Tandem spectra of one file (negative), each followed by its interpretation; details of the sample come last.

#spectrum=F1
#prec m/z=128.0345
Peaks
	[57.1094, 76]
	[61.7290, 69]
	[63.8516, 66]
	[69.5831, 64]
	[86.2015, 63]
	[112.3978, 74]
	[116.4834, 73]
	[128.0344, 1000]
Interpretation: Ion formula C5H6NO3-; adduct and structure open. This scan alone may not settle the call. It comes off at 2.9 min. CE 57.

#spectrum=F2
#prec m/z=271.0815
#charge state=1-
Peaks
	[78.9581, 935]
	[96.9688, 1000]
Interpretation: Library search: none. Ranked ion formulas (unconfirmed): C6H16N4O6P- (score 0.15, explains 85%). It comes off at 2.9 min. CE 57.

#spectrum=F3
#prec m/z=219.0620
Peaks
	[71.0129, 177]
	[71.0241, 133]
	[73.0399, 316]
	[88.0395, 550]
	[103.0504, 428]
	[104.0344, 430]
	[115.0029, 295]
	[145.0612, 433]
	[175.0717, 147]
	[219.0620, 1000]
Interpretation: [M-H]- of C7H12N2O6; a weak lead is H-ser-asp-oh, NC(CO)C(=O)NC(CC(=O)O)C(=O)O or something close to it. Class: Carboxylic acids and derivatives. It comes off at 2.9 min. CE 57.
Peaks: m/z 71.0129 C3H3O2-; m/z 71.0241 C2H3N2O-; m/z 73.0399 C2H5N2O-; m/z 88.0395 C3H6NO2-; m/z 103.0504 C3H7N2O2-; m/z 104.0344 C3H6NO3-; m/z 115.0029 C4H3O4-; m/z 145.0612 C5H9N2O3-; m/z 175.0717 C6H11N2O4-; m/z 219.0620 precursor
Ranked candidates for C7H12N2O6 [M-H]-: 0.63 H-ser-asp-oh, NC(CO)C(=O)NC(CC(=O)O)C(=O)O; 0.37 not listed

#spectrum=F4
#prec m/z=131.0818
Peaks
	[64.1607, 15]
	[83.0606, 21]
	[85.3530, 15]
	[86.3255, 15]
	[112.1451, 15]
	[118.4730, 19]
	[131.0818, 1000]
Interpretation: Ion formula C5H11N2O2-; adduct and structure open. This scan alone may not settle the call. It comes off at 2.9 min. CE 57.

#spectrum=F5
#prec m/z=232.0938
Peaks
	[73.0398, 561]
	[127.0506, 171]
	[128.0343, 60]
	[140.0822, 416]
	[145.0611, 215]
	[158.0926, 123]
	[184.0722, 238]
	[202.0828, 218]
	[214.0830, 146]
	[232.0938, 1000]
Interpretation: [M-H]- of C8H15N3O5; a weak lead is Ser-Gln, NC(=O)CCC(NC(=O)C(N)CO)C(=O)O or something close to it. Class: Carboxylic acids and derivatives. It comes off at 2.9 min. CE 57.
Peaks: m/z 73.0398 C2H5N2O-; m/z 127.0506 C5H7N2O2-; m/z 128.0343 C5H6NO3-; m/z 140.0822 C6H10N3O-; m/z 145.0611 C5H9N2O3-; m/z 158.0926 C6H12N3O2-; m/z 184.0722 C7H10N3O3-; m/z 202.0828 C7H12N3O4-; m/z 214.0830 C8H12N3O4-; m/z 232.0938 precursor
Ranked candidates for C8H15N3O5 [M-H]-: 0.70 Ser-Gln, NC(=O)CCC(NC(=O)C(N)CO)C(=O)O; 0.30 not listed

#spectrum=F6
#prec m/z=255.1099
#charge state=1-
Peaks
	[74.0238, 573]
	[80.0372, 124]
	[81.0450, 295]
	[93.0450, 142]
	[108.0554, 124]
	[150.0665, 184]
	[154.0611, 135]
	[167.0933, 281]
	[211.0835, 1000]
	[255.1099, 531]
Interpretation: Ion formula C10H15N4O4-; adduct and structure open. Class: Carboxylic acids and derivatives. It comes off at 3.0 min. CE 57.
Peaks: m/z 74.0238 C2H4NO2-; m/z 81.0450 C4H5N2-; m/z 93.0450 C5H5N2-; m/z 108.0554 C5H6N3-; m/z 150.0665 C7H8N3O-; m/z 154.0611 C6H8N3O2-; m/z 167.0933 C7H11N4O-; m/z 255.1099 precursor

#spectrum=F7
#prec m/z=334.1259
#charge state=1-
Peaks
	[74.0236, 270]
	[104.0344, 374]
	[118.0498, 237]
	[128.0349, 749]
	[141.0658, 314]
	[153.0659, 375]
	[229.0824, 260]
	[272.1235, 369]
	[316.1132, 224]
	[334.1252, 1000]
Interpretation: [M-H]- of C12H21N3O8; a weak lead is Thr-Glu-Ser, CC(O)C(N)C(=O)NC(CCC(=O)O)C(=O)NC(CO)C(=O)O or something close to it. Class: Polypeptides. It comes off at 3.0 min. CE 57.
Peaks: m/z 74.0236 C2H4NO2-; m/z 104.0344 C3H6NO3-; m/z 118.0498 C4H8NO3-; m/z 128.0349 C5H6NO3-; m/z 141.0658 C6H9N2O2-; m/z 153.0659 C7H9N2O2-; m/z 229.0824 C9H13N2O5-; m/z 272.1235 C11H18N3O5-; m/z 316.1132 C12H18N3O7-; m/z 334.1252 precursor
Ranked candidates for C12H21N3O8 [M-H]-: 0.57 Thr-Glu-Ser, CC(O)C(N)C(=O)NC(CCC(=O)O)C(=O)NC(CO)C(=O)O; 0.43 not listed

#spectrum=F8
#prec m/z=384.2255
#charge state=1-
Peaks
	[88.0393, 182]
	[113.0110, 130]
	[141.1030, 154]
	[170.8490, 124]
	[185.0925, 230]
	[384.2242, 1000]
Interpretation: Ion C17H30N5O5-, likely [M-H]- of C17H31N5O5; structure open. This scan alone may not settle the call. It comes off at 3.0 min. CE 57.
Peaks: m/z 88.0393 C3H6NO2-; m/z 141.1030 C7H13N2O-; m/z 185.0925 C8H13N2O3-; m/z 384.2242 precursor
Ranked candidates for C17H31N5O5 [M-H]-: 0.09 CC(NC(=O)C1CCCN1C(=O)C(C)NC(=O)C(N)CCCCN)C(=O)O (in silico); 0.03 CC(N)C(=O)NC(CCCCN)C(=O)N1CCCC1C(=O)NC(C)C(=O)O (in silico); 0.88 not listed

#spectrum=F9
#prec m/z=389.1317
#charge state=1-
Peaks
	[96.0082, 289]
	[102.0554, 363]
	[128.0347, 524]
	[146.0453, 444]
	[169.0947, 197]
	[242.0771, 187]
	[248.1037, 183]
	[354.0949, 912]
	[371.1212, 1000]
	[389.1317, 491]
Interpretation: [M-H]- of C14H22N4O9; a weak lead is Asp-Gln-Glu, NC(=O)CCC(NC(=O)C(N)CC(=O)O)C(=O)NC(CCC(=O)O)C(=O)O or something close to it. It comes off at 3.0 min. CE 57.
Peaks: m/z 96.0082 C4H2NO2-; m/z 102.0554 C4H8NO2-; m/z 128.0347 C5H6NO3-; m/z 146.0453 C5H8NO4-; m/z 242.0771 C9H12N3O5-; m/z 248.1037 C12H14N3O3-; m/z 354.0949 C14H16N3O8-; m/z 371.1212 C14H19N4O8-; m/z 389.1317 precursor
Ranked candidates for C14H22N4O9 [M-H]-: 0.55 Asp-Gln-Glu, NC(=O)CCC(NC(=O)C(N)CC(=O)O)C(=O)NC(CCC(=O)O)C(=O)O; 0.04 Asn-Glu-Glu, NC(=O)CC(N)C(=O)NC(CCC(=O)O)C(=O)NC(CCC(=O)O)C(=O)O; 0.41 not listed

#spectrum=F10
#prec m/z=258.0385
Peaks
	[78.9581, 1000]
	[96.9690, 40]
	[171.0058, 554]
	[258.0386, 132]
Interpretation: [M-H]- of C6H14NO8P; best candidate, uncertain: glycero-3-phosphoserine, NC(COP(=O)(O)OCC(O)CO)C(=O)O. Class: Glycerophospholipids. It comes off at 3.0 min. CE 57.
Peaks: m/z 78.9581 O3P-; m/z 96.9690 H2O4P-; m/z 171.0058 C3H8O6P-; m/z 258.0386 precursor
Ranked candidates for C6H14NO8P [M-H]-: 0.64 glycero-3-phosphoserine, NC(COP(=O)(O)OCC(O)CO)C(=O)O; 0.05 NC(COP(=O)(O)OC(CO)CO)C(=O)O; 0.31 not listed

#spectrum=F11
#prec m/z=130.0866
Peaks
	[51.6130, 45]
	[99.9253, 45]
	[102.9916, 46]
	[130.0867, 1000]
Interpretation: Best ion formula, uncertain: C6H12NO2-. This scan alone may not settle the call. It comes off at 3.0 min. CE 57.

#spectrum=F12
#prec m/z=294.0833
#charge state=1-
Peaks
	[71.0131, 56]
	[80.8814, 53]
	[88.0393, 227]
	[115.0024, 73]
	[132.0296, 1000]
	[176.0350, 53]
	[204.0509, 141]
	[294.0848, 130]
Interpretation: [M-H]- of C10H17NO9; best candidate, uncertain: O=C(O)CC(NCC(=O)C(O)C(O)C(O)CO)C(=O)O. Class: Carboxylic acids and derivatives. It comes off at 3.0 min. CE 57.
Peaks: m/z 71.0131 C3H3O2-; m/z 88.0393 C3H6NO2-; m/z 115.0024 C4H3O4-; m/z 132.0296 C4H6NO4-; m/z 176.0350 C9H6NO3-; m/z 204.0509 C7H10NO6-
Ranked candidates for C10H17NO9 [M-H]-: 0.52 O=C(O)CC(NCC(=O)C(O)C(O)C(O)CO)C(=O)O; 0.04 O=C(O)CC(NCC1(O)OC(CO)C(O)C1O)C(=O)O; 0.44 not listed

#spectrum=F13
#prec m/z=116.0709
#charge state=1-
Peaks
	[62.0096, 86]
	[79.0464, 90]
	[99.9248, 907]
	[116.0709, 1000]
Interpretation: Best ion formula, uncertain: C5H10NO2-. It comes off at 3.0 min. CE 57.

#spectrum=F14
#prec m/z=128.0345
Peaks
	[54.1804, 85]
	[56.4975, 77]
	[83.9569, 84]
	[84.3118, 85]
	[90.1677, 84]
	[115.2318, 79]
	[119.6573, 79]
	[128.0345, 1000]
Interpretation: Best ion formula, uncertain: C5H6NO3-. May be an in-source fragment. It comes off at 3.0 min. CE 57.

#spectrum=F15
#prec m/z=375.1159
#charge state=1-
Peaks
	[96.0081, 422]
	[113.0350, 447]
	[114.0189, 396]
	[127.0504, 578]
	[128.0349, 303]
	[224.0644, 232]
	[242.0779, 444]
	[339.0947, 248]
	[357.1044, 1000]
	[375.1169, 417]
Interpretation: Likely Asp-Glu-Asn, NC(=O)CC(NC(=O)C(CCC(=O)O)NC(=O)C(N)CC(=O)O)C(=O)O or a close isomer (C13H20N4O9, [M-H]-). Class: Polypeptides. It comes off at 3.0 min. CE 57.
Peaks: m/z 96.0081 C4H2NO2-; m/z 113.0350 C4H5N2O2-; m/z 114.0189 C4H4NO3-; m/z 127.0504 C5H7N2O2-; m/z 128.0349 C5H6NO3-; m/z 224.0644 C9H10N3O4-; m/z 339.0947 C13H15N4O7-; m/z 357.1044 C13H17N4O8-; m/z 375.1169 precursor
Ranked candidates for C13H20N4O9 [M-H]-: 0.72 Asp-Glu-Asn, NC(=O)CC(NC(=O)C(CCC(=O)O)NC(=O)C(N)CC(=O)O)C(=O)O; 0.28 not listed

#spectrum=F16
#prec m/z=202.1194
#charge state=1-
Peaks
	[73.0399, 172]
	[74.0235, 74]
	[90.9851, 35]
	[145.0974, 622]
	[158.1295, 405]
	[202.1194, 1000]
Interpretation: Likely GK dipeptide, NCCCCC(NC(=O)CN)C(=O)O or a close isomer (C8H17N3O3, [M-H]-). Class: Carboxylic acids and derivatives. It comes off at 3.0 min. CE 57.
Peaks: m/z 73.0399 C2H5N2O-; m/z 74.0235 C2H4NO2-; m/z 145.0974 C6H13N2O2-; m/z 158.1295 C7H16N3O-; m/z 202.1194 precursor
Ranked candidates for C8H17N3O3 [M-H]-: 0.72 GK dipeptide, NCCCCC(NC(=O)CN)C(=O)O; 0.03 N(6)-glycyl-lysine, NCC(=O)NCCCCC(N)C(=O)O; 0.25 not listed

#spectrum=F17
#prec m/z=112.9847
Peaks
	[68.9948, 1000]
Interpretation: [M-H]- of C2HF3O2, probably Trifluoroacetic acid, O=C(O)C(F)(F)F. Class: Carboxylic acids and derivatives. This scan alone may not settle the call. It comes off at 3.0 min. CE 57.
Peaks: m/z 68.9948 CF3-
Ranked candidates for C2HF3O2 [M-H]-: 0.77 Trifluoroacetic acid, O=C(O)C(F)(F)F; 0.23 not listed

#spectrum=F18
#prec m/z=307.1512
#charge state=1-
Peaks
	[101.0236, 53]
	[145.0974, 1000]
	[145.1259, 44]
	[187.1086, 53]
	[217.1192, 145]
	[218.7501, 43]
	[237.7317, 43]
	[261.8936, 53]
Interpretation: [M-H]- of C12H24N2O7, probably fructosyl-lysine, NC(CCCCNCC(=O)C(O)C(O)C(O)CO)C(=O)O. Class: Carboxylic acids and derivatives. It comes off at 3.0 min. CE 57.
Peaks: m/z 101.0236 C4H5O3-; m/z 145.0974 C6H13N2O2- (*NCCCCC(N)C(=O)O); m/z 187.1086 C8H15N2O3- (*C(=O)CNCCCCC(N)C(=O)O); m/z 217.1192 C9H17N2O4- (*C(O)C(=O)CNCCCCC(N)C(=O)O)
Ranked candidates for C12H24N2O7 [M-H]-: 0.84 fructosyl-lysine, NC(CCCCNCC(=O)C(O)C(O)C(O)CO)C(=O)O; 0.16 not listed

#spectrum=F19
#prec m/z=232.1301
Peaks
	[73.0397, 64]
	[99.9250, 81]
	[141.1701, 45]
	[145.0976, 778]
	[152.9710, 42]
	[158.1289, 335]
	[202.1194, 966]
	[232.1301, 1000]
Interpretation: [M-H]- of C9H19N3O4; a weak lead is Seryl-lysine, NCCCCC(NC(=O)C(N)CO)C(=O)O or something close to it. Class: Carboxylic acids and derivatives. It comes off at 3.0 min. CE 57.
Peaks: m/z 73.0397 C2H5N2O-; m/z 145.0976 C6H13N2O2-; m/z 158.1289 C7H16N3O-; m/z 202.1194 C8H16N3O3-; m/z 232.1301 precursor
Ranked candidates for C9H19N3O4 [M-H]-: 0.69 Seryl-lysine, NCCCCC(NC(=O)C(N)CO)C(=O)O; 0.31 not listed

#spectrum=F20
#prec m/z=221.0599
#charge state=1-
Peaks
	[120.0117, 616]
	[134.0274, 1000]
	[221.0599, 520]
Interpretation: Likely Cystathionine, NC(CCSCC(N)C(=O)O)C(=O)O or a close isomer (C7H14N2O4S, [M-H]-). Class: Carboxylic acids and derivatives. It comes off at 3.0 min. CE 57.
Peaks: m/z 120.0117 C3H6NO2S-; m/z 134.0274 C4H8NO2S-; m/z 221.0599 precursor
Ranked candidates for C7H14N2O4S [M-H]-: 0.30 Cystathionine, NC(CCSCC(N)C(=O)O)C(=O)O; 0.08 CC(SCC(N)C(=O)O)C(N)C(=O)O; 0.62 not listed

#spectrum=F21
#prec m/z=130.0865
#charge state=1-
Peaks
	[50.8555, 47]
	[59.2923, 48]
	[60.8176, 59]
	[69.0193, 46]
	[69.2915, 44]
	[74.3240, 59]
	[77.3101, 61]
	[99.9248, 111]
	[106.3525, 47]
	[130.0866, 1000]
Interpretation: Best ion formula, uncertain: C6H12NO2-. This scan alone may not settle the call. It comes off at 3.1 min. CE 57.

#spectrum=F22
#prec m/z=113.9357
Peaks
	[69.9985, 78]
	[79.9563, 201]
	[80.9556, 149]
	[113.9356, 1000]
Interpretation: Reads as inorganic or metal-containing ion. It comes off at 3.1 min. CE 57.

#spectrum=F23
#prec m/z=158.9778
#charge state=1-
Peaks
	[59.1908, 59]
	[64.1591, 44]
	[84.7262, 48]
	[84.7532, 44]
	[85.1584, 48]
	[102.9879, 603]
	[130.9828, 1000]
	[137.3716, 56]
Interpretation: Likely magnesium adduct ion: MgC3H3O6-. It comes off at 3.1 min. CE 57.

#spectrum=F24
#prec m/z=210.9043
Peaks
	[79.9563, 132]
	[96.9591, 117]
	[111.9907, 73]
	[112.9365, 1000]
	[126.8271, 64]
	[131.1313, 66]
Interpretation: Reads as inorganic or metal-containing ion. It comes off at 3.1 min. CE 57.

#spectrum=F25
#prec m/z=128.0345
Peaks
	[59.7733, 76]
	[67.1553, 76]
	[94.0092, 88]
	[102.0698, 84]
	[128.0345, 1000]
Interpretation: Best ion formula, uncertain: C5H6NO3-. May be an in-source fragment. It comes off at 3.1 min. CE 57.

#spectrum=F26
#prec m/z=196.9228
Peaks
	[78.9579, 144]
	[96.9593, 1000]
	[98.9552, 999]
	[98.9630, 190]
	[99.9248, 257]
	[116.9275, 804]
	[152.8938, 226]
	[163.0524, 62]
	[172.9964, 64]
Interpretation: Reads as inorganic or metal-containing ion. It comes off at 3.1 min. CE 57.

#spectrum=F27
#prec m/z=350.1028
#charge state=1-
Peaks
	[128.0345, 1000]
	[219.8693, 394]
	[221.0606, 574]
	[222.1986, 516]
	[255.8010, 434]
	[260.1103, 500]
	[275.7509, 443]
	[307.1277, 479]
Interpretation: Best ion formula, uncertain: C20H16NO5-. This scan alone may not settle the call. Much of the strong signal is not assigned to this ion. It comes off at 3.1 min. CE 57.

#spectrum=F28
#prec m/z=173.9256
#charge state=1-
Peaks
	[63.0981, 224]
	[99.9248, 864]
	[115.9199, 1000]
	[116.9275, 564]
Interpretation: Reads as metal adduct ion. It comes off at 3.1 min. CE 57.

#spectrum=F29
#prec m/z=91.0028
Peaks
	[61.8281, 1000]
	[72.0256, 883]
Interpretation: Best ion formula, uncertain: C2H3O4-. May be an in-source fragment. Much of the strong signal is not assigned to this ion. It comes off at 3.1 min. CE 57.

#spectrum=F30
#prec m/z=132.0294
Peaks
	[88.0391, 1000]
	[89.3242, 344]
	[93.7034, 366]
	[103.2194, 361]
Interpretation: Ion formula C4H6NO4-; adduct and structure open. This scan alone may not settle the call. Much of the strong signal is not assigned to this ion. It comes off at 3.1 min. CE 57.

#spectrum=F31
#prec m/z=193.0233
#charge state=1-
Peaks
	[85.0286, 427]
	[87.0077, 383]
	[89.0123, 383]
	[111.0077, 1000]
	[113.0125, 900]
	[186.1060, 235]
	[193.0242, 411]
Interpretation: Ion C6H6N2NaO4-, likely [M+Na-2H]- of C6H8N2O4; structure open. This ion alone may not settle the call. It comes off at 3.1 min. CE 57.
Peaks: m/z 85.0286 C4H5O2-; m/z 87.0077 C3H3O3-; m/z 89.0123 C3H2N2Na-; m/z 111.0077 C5H3O3-

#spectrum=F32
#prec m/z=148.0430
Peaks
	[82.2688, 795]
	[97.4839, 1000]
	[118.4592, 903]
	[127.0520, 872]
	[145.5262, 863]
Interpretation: Best ion formula, uncertain: C5H8NO4-. What was isolated is the M+2 isotope of that ion. It comes off at 3.1 min. CE 57.

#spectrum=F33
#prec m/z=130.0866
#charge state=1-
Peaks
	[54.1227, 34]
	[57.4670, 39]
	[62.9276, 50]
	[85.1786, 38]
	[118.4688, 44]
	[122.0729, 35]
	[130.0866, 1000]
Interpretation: Ion formula C6H12NO2-; adduct and structure open. This scan alone may not settle the call. It comes off at 3.1 min. CE 57.

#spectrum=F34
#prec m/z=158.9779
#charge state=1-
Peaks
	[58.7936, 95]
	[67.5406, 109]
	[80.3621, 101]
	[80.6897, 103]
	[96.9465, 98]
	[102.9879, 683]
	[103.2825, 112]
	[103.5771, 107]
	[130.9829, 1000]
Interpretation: Likely magnesium adduct ion: MgC3H3O6-. This scan alone may not settle the call. It comes off at 3.1 min. CE 57.

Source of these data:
MS platform: Thermo Q Exactive HF hybrid Orbitrap
Study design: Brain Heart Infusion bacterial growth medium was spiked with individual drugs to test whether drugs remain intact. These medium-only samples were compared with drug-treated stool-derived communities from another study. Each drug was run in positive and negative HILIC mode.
Run type: medium control
Treatment: Carbinoxaminemaleate
Material: bacterial growth medium
Medium: Brain Heart Infusion
Dose: 20 µM
Study: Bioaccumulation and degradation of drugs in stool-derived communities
